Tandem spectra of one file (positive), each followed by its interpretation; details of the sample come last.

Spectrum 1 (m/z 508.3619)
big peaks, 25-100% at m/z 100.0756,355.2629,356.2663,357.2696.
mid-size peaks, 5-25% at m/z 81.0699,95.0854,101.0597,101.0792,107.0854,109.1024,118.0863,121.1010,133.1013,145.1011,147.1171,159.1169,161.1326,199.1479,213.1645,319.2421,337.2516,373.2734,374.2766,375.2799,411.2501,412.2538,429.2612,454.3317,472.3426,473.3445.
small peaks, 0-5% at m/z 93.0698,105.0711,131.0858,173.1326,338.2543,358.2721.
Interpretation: Tentatively Val-CA, CC(C)C(NC(=O)CCC(C)C1CCC2C3C(O)CC4CC(O)CCC4(C)C3CC(O)C12C)C(=O)O or a related isomer (C29H49NO6, [M+H]+). Retention 3.8 min.

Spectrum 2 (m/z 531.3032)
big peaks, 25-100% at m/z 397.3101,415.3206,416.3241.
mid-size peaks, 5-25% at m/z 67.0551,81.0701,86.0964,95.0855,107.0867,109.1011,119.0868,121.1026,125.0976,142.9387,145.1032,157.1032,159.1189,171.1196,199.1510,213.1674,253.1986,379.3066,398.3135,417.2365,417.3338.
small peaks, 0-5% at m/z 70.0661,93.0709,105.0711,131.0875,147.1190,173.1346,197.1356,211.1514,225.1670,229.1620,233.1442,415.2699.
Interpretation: Fragments with one fitting formula: 109.1011 C8H13+, 95.0855 C7H11+, 86.0964 C5H12N+, 81.0701 C6H9+, 67.0551 C5H7+. Retention 3.8 min.

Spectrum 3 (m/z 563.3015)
big peaks, 25-100% at m/z 86.0965 [C5H12N+],116.0707 [C5H10NO2+],337.2523,412.2849 [C23H40O6+•],413.2879,430.2955.
mid-size peaks, 5-25% at m/z 70.0654 [C4H8N+],72.0816 [C4H10N+],76.0395 [C2H6NO2+],81.0707 [C6H9+],95.0866 [C7H11+],120.0821,121.1024,131.0868,133.1027,145.1026,158.0831 [C10H10N2+•],159.1190,173.1333 [C13H17+],199.1515 [C12H23S+],209.1332,211.1514 [C13H23S+],213.1674 [C13H25S+],227.1437 [C16H19O+],227.1822 [C14H27S+],319.2412,320.2498,338.2609 [C24H34O+•],431.3098 [C22H43N2O6+],447.3504,448.3144,449.3194 [C22H45N2O7+],466.3252.
small peaks, 0-5% at m/z 93.0707 [C7H9+],137.0611,225.1658 [C14H25S+].
Interpretation: Tentatively CC(CCC(=O)NCC(=O)O)C1CCC2C3C(O)CC4CC(OS(=O)(=O)O)CCC4(C)C3CC(O)C12C or a related isomer (C26H43NO9S, [M+NH4]+). Class: Steroids and steroid derivatives. Retention 3.5 min.
Structure candidates for C26H43NO9S [M+NH4]+, most likely first: CC(CCC(=O)NCC(=O)O)C1CCC2C3C(O)CC4CC(OS(=O)(=O)O)CCC4(C)C3CC(O)C12C (27%) | CC(CCC(=O)NCC(=O)O)C1CCC2C3C(OS(=O)(=O)O)CC4CC(O)CCC4(C)C3CC(O)C12C (8%) | none of these (65%)

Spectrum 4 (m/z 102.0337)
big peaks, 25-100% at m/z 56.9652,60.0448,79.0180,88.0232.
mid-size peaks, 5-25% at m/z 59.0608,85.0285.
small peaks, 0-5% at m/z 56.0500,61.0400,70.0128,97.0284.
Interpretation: No confident match or formula. Retention 3.8 min.

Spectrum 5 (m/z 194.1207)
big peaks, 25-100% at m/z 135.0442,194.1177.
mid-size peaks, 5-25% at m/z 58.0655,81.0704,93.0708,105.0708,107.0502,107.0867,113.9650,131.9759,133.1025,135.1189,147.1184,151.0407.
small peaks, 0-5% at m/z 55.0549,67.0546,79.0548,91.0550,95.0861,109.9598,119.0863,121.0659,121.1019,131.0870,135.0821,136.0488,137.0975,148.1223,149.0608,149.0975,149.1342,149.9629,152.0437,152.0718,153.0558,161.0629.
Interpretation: Fragments with one fitting formula: 107.0867 C8H11+, 58.0655 C3H8N+. Retention 3.4 min.

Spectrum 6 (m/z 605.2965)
big peaks, 25-100% at m/z 148.0758 [C9H10NO+],166.0863 [C9H12NO2+],301.1536 [C17H21N2O3+].
mid-size peaks, 5-25% at m/z 167.0897,180.1019 [C10H14NO2+],273.1591 [C16H21N2O2+],289.1539 [C16H21N2O3+],291.1696 [C16H23N2O3+].
small peaks, 0-5% at m/z 149.0789,271.1434,290.1573,299.1382 [C17H19N2O3+],302.1572.
Interpretation: Best ion formula, uncertain: C33H41N4O7+. Retention 4.0 min.

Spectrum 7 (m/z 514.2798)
big peaks, 25-100% at m/z 86.0965 [C5H12N+],124.0429 [C3H10NO2S+],126.0221 [C2H8NO3S+],148.0040,227.1428 [C16H19O+],335.2363 [C24H31O+],337.2515 [C24H33O+],478.2727.
mid-size peaks, 5-25% at m/z 70.0654 [C4H8N+],85.0658 [C5H9O+],93.0709 [C7H9+],95.0866 [C7H11+],107.0857 [C8H11+],109.1019 [C8H13+],119.0871,121.1012 [C9H13+],145.1015 [C11H13+],157.1014 [C12H13+],159.1191,183.1194 [C11H19S+],185.1332 [C14H17+],199.1486 [C15H19+],208.0640 [C7H14NO4S+],209.1326 [C16H17+],211.1484 [C16H19+],213.1641 [C16H21+],225.1674 [C14H25S+],235.1518 [C15H23S+],253.1585 [C18H21O+],317.2253 [C24H29+],319.2474,336.2394,353.2480 [C24H33O2+],391.2250,460.2608,462.2671.
Interpretation: Best ion formula, uncertain: C26H44NO7S+. Class: Steroids and steroid derivatives. Retention 3.5 min.

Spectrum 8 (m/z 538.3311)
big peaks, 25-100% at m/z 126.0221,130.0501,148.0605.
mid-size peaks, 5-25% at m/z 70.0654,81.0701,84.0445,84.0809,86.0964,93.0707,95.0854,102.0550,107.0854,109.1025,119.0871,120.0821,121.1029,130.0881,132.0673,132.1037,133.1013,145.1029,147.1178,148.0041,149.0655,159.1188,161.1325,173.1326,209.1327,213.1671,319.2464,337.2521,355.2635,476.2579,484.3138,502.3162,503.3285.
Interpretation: Fragments with one fitting formula: 173.1326 C13H17+, 161.1325 C12H17+, 147.1178 C11H15+, 133.1013 C10H13+, 130.0501 C5H8NO3+, 107.0854 C8H11+, 102.0550 C4H8NO2+, 95.0854 C7H11+, 93.0707 C7H9+, 86.0964 C5H12N+, 84.0809 C5H10N+, 84.0445 C4H6NO+, 81.0701 C6H9+, 70.0654 C4H8N+. Retention 3.6 min.

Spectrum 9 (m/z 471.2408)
big peaks, 25-100% at m/z 159.1167 [C12H15+],337.2518,355.2629,356.2663.
mid-size peaks, 5-25% at m/z 81.0700 [C6H9+],93.0699 [C7H9+],95.0855 [C7H11+],99.0440 [C5H7O2+],101.0597 [C5H9O2+],105.0699 [C8H9+],107.0855 [C8H11+],109.1012 [C8H13+],119.0856 [C9H11+],121.1012 [C9H13+],131.0857 [C10H11+],133.1013 [C10H13+],135.1169 [C10H15+],145.1012 [C11H13+],147.1169 [C11H15+],149.1325 [C11H17+],157.1012 [C12H13+],161.1324 [C12H17+],173.1324 [C13H17+],175.1483 [C13H19+],181.1223 [C11H17O2+],185.1326 [C14H17+],187.1483 [C14H19+],199.1484 [C15H19+],207.1379 [C13H19O2+],213.1639 [C16H21+],227.1792 [C17H23+],241.1949 [C18H25+],247.1689 [C16H23O2+],319.2415,338.2555,373.2734 [C24H37O3+ (loss of H2O4S)].
Interpretation: Best ion formula, uncertain: C24H39O7S+. Class: Steroids and steroid derivatives. Retention 3.7 min.

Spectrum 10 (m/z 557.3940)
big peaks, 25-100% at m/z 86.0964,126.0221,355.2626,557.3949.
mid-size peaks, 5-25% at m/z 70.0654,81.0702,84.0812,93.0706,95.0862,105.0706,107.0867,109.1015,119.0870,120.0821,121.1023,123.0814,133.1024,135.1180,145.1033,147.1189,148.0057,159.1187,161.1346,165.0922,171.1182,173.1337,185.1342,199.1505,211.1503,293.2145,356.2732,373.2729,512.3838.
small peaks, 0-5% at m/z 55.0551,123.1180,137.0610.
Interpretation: Fragments with one fitting formula: 173.1337 C13H17+, 165.0922 C10H13O2+, 135.1180 C10H15+, 123.1180 C9H15+, 123.0814 C8H11O+, 121.1023 C9H13+, 109.1015 C8H13+, 105.0706 C8H9+, 95.0862 C7H11+, 93.0706 C7H9+, 86.0964 C5H12N+, 84.0812 C5H10N+, 81.0702 C6H9+, 70.0654 C4H8N+, 55.0551 C4H7+. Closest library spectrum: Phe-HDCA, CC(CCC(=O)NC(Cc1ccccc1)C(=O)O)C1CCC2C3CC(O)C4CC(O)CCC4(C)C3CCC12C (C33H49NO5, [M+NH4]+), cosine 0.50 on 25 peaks; too weak to name it. Retention 3.8 min.

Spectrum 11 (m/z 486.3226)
big peaks, 25-100% at m/z 486.3217 [precursor].
mid-size peaks, 5-25% at m/z 218.1540 [C14H20NO+],243.1375 [C16H19O2+],307.2413 [C23H31+],335.2357 [C24H31O+],353.2475 [C24H33O2+],354.2499,371.2578 [C24H35O3+].
small peaks, 0-5% at m/z 70.0654 [C4H8N+],81.0700 [C6H9+],86.0964 [C5H12N+],93.0699 [C7H9+],95.0854 [C7H11+],107.0854 [C8H11+],109.1015 [C8H13+],111.0807 [C7H11O+],119.0870,121.1012 [C9H13+],131.0859 [C10H11+],133.1013 [C10H13+],135.1171 [C10H15+],145.1012 [C11H13+],147.1168 [C11H15+],157.1009 [C12H13+],159.1188,161.1324 [C12H17+],171.1195,173.1324 [C13H17+],197.1326 [C15H17+],199.1482 [C15H19+],209.1335 [C16H17+],213.1640 [C16H21+],271.1684 [C18H23O2+],308.2448,389.2682 [C24H37O4+ (loss of C5H7NO)],447.3563.
Interpretation: Best ion formula, uncertain: C29H44NO5+. Retention 3.6 min.

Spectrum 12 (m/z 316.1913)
big peaks, 25-100% at m/z 316.1902 [precursor].
mid-size peaks, 5-25% at m/z 81.0700 [C6H9+],93.0699 [C7H9+],95.0855 [C7H11+],105.0699 [C8H9+],107.0855 [C8H11+],109.1013 [C8H13+],121.1012 [C9H13+],123.1168 [C9H15+],133.1012 [C10H13+],145.1013 [C11H13+],147.1168 [C11H15+],149.0961 [C10H13O+],163.1117 [C11H15O+],193.1231 [C12H17O2+],197.1327 [C15H17+],209.1170 [C12H17O3+],211.1483 [C16H19+],253.1948,271.2093,299.2000.
small peaks, 0-5% at m/z 119.0870,131.0855 [C10H11+],147.0805 [C10H11O+],155.0857 [C12H11+],157.1011 [C12H13+],159.1189,171.1168 [C13H15+],173.1327 [C13H17+],175.1118 [C12H15O+],191.1064 [C12H15O2+],215.1429 [C15H19O+],243.2104,269.1899,271.1744,299.1391.
Interpretation: Best ion formula, uncertain: C19H26NO3+. Retention 3.7 min.

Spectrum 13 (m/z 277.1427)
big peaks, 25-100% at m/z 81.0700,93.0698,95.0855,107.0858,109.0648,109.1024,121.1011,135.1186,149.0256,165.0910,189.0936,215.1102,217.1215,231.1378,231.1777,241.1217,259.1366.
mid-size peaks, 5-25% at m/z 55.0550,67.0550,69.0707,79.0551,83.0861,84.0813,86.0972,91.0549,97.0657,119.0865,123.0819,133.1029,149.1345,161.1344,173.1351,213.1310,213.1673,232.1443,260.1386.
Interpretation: Neutral losses: 2 H2O to 241.1217, CH2O2 to 231.1378, C2H4O2 to 217.1215. Fragments with one fitting formula: 121.1011 C9H13+, 119.0865 C9H11+, 107.0858 C8H11+, 97.0657 C6H9O+, 95.0855 C7H11+, 93.0698 C7H9+, 91.0549 C7H7+, 86.0972 C5H12N+, 84.0813 C5H10N+, 83.0861 C6H11+, 81.0700 C6H9+, 79.0551 C6H7+, 69.0707 C5H9+, 67.0550 C5H7+, 55.0550 C4H7+. Retention 3.7 min.

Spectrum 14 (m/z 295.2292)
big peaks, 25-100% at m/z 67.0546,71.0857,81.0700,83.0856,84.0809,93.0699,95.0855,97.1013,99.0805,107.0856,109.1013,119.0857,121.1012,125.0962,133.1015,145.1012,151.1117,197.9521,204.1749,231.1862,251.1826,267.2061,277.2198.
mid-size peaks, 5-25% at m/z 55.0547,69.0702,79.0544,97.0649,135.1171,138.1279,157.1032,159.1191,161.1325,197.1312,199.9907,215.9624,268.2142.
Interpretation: Neutral losses: H2O to 277.2198. Fragments with one fitting formula: 95.0855 C7H11+, 93.0699 C7H9+, 84.0809 C5H10N+, 83.0856 C6H11+, 81.0700 C6H9+, 79.0544 C6H7+, 71.0857 C5H11+, 69.0702 C5H9+, 67.0546 C5H7+, 55.0547 C4H7+. Retention 3.6 min.

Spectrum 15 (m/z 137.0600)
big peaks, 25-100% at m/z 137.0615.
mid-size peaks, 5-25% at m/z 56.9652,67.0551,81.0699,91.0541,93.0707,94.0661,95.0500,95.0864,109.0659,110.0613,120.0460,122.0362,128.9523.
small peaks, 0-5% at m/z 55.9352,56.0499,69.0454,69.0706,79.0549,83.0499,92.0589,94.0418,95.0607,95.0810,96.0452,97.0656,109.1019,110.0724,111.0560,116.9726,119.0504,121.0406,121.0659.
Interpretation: Neutral losses: CO to 109.0659, C2H2O to 95.0500, CO2 to 93.0707, CH2O2 to 91.0541. Tentative formulas, best first: C8H9O2+ (score 0.93, explains 51%). The first would be C8H8O2 as [M+H]+. If C8H9O2+: peaks explained: 109.0659 C7H9O+, 95.0500 C6H7O+, 93.0707 C7H9+, 91.0541 C7H7+, 83.0499 C5H7O+, 81.0699 C6H9+, 79.0549 C6H7+, 67.0551 C5H7+. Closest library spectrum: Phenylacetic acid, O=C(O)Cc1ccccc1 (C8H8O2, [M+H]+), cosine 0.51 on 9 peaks; too weak to name it. Retention 3.4 min.

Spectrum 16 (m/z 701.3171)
big peaks, 25-100% at m/z 290.1014 [C15H16NO5+],343.1653 [C19H23N2O4+],381.1445 [C21H21N2O5+],382.1494,411.1544 [C22H23N2O6+],437.1713 [C24H25N2O6+],453.1658 [C24H25N2O7+],454.1721,455.1804,576.2343,578.2490 [C31H36N3O8+],579.2525,701.3186 [precursor].
mid-size peaks, 5-25% at m/z 70.0653 [C4H8N+],86.0974 [C5H12N+],137.0601 [C8H9O2+],309.1274,322.1364,323.1385 [C19H19N2O3+],325.1594,337.1591,351.1412 [C13H23N2O9+],353.1496 [C20H21N2O4+],355.1637,367.1669,383.1558,393.1504 [C27H21O3+],394.1523,395.1606 [C22H23N2O5+],396.1732 [C25H22N3O2+],409.1764 [C23H25N2O5+],412.1571,413.1694,456.1844,577.2378,589.3010 [C33H41N4O6+].
Interpretation: Likely formula C38H44N4O9 ([M+H]+, ion C38H45N4O9+). Class: Tetrapyrroles and derivatives. Retention 4.0 min.
Structure candidates for C38H44N4O9 [M+H]+, most likely first: C=CC1=C(C)C(Cc2[nH]c(C3c4[nH]c(Cc5[nH]c(C=O)c(C)c5CCOC(=O)CC)c(C)c4C(=O)C3C(=O)OC)c(CCC(=O)O)c2C)NC1=O (in silico) (13%) | none of these (87%)

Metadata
Species: Mus musculus
Acquired on: Q-Exactive
Study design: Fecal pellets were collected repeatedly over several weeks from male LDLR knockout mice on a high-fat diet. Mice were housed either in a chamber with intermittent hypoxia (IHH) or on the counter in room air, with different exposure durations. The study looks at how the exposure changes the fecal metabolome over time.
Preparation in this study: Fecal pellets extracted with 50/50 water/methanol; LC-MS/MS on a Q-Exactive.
Time: collection 9
Material: feces
Dose: 4 weeks
Treatment: room air control
Extract: 50/50 water/methanol
Genotype: LDLR knockout
Latitude and longitude as deposited: 32.84 N, 117.26 W
Medium: high-fat diet
Setting: On counter
Cage: 12
Dataset: Mouse Fecal Metabolites
